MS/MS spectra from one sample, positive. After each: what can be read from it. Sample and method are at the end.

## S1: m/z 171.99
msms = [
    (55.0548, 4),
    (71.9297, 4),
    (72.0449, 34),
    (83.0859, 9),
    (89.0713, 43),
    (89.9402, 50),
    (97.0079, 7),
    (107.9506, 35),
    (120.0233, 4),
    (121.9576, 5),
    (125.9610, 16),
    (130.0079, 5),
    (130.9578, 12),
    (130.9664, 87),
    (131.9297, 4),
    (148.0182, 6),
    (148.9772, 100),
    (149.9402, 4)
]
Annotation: Reads as inorganic or metal-containing ion. (p = 0.80). It comes off at 210 s.

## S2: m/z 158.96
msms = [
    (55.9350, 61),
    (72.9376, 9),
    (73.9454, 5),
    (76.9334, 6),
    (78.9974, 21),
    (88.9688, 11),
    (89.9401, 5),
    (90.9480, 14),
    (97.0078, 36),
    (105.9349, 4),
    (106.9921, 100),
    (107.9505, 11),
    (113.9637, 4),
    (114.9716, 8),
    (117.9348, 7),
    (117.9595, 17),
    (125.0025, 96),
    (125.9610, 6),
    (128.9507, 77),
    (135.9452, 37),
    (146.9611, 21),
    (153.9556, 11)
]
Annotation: Reads as inorganic or metal-containing ion. (p = 0.80). It comes off at 211 s.

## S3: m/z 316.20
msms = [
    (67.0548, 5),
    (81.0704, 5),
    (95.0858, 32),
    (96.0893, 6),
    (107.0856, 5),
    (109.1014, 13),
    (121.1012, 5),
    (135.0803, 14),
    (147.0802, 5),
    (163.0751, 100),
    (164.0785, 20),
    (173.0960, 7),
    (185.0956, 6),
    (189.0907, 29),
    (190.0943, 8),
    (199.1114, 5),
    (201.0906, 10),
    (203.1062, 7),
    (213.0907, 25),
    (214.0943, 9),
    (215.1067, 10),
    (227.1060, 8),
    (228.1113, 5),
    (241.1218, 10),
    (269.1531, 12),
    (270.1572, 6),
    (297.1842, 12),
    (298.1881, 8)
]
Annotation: Small ions: 109.1014 C8H13+, 107.0856 C8H11+, 95.0858 C7H11+, 81.0704 C6H9+, 67.0548 C5H7+. No confident formula. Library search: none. It comes off at 211 s.

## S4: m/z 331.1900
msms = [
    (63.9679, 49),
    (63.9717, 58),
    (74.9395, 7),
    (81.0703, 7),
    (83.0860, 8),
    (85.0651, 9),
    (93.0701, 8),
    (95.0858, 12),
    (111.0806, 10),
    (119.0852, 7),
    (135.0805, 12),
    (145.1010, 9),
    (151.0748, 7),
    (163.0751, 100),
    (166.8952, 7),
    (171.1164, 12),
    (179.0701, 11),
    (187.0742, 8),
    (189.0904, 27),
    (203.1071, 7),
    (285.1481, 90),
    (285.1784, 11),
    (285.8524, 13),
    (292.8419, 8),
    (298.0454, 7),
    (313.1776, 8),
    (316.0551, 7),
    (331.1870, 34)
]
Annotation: Small ions: 145.1010 C11H13+, 135.0805 C9H11O+, 119.0852 C9H11+, 111.0806 C7H11O+, 95.0858 C7H11+, 93.0701 C7H9+, 85.0651 C5H9O+, 83.0860 C6H11+, 81.0703 C6H9+. No confident formula. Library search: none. It comes off at 211 s.

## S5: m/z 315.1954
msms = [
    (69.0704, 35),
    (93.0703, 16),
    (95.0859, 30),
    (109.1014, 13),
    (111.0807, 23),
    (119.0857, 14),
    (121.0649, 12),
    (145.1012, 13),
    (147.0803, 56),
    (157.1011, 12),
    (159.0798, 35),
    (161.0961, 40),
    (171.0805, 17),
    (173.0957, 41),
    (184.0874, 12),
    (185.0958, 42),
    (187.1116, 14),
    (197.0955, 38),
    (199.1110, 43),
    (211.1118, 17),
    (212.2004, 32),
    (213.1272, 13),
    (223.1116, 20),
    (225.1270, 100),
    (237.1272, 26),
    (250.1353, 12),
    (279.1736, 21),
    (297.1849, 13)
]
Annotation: Small ions: 157.1011 C12H13+, 145.1012 C11H13+, 121.0649 C8H9O+, 119.0857 C9H11+, 111.0807 C7H11O+, 109.1014 C8H13+, 95.0859 C7H11+, 93.0703 C7H9+, 69.0704 C5H9+. No confident formula. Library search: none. It comes off at 210 s.

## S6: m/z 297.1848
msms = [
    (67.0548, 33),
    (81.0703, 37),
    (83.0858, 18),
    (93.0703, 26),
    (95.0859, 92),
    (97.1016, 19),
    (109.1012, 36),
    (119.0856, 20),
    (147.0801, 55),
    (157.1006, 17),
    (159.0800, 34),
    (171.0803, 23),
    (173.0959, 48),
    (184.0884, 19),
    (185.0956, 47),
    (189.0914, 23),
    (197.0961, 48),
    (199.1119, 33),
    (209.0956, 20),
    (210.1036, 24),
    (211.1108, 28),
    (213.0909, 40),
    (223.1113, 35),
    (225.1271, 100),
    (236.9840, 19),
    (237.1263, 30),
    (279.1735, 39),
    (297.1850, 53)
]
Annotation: Small ions: 119.0856 C9H11+, 109.1012 C8H13+, 97.1016 C7H13+, 95.0859 C7H11+, 93.0703 C7H9+, 83.0858 C6H11+, 81.0703 C6H9+, 67.0548 C5H7+. No confident formula. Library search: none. It comes off at 211 s.

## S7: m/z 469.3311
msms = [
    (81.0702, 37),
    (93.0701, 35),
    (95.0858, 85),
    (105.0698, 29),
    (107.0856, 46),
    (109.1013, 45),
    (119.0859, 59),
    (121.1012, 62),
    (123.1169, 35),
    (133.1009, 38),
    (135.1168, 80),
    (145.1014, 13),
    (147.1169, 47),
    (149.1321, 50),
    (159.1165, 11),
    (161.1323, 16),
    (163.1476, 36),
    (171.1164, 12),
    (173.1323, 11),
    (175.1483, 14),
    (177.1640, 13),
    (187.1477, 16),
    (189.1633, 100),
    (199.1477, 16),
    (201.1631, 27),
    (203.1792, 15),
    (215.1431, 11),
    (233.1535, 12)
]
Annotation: Small ions: 173.1323 C13H17+, 161.1323 C12H17+, 147.1169 C11H15+, 145.1014 C11H13+, 119.0859 C9H11+, 109.1013 C8H13+, 107.0856 C8H11+, 105.0698 C8H9+, 95.0858 C7H11+, 93.0701 C7H9+, 81.0702 C6H9+. No confident formula. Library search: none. It comes off at 210 s.

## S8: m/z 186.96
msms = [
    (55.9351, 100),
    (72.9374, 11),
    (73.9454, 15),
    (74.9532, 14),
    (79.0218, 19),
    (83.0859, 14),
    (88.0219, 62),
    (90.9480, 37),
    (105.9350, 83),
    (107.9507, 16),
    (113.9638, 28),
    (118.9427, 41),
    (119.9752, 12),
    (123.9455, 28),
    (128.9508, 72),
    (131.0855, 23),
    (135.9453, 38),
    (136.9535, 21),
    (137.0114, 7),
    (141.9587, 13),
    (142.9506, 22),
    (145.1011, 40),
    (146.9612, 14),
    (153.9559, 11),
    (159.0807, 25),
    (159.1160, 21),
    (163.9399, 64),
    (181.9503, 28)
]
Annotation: Reads as inorganic or metal-containing ion. (p = 0.80). It comes off at 212 s.

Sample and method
Source: Euphorbiaceae
Mass spectrometer: Q-Exactive Plus
Preparation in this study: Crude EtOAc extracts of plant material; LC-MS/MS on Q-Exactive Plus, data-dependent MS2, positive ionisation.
Setting: New Caledonia
Material: plant crude extract
Method: Q-Exactive Plus, ddMS2, positive mode
Extract: ethyl acetate
Project: New Caledonian Euphorbiaceae part2
Repository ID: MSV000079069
